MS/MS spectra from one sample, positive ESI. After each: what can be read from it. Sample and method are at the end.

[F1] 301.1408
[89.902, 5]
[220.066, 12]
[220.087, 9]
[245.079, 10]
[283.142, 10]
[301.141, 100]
Tentative composition C16H22NaO4+. Retention time: 715 s.

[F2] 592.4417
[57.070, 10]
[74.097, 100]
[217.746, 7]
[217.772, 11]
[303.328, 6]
Fragments with one fitting formula: 74.097 C4H12N+. Tentative formulas, best first: C31H62NO9+, score 0.13. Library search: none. Retention time: 711 s.

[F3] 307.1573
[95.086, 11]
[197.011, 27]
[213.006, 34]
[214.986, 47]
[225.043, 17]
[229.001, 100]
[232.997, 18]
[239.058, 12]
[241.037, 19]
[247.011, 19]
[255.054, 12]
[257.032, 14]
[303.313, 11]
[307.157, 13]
Fragments with one fitting formula: 95.086 C7H11+. No formula scored well. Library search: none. Retention time: 717 s.

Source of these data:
Species: Synechococcus elongatus
Instrument: Q Exactive HF
Preparation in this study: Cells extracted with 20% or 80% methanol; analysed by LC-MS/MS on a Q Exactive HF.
Genotype: cutA knockout
Extract: 80% methanol
Strain: PCC 7942
Data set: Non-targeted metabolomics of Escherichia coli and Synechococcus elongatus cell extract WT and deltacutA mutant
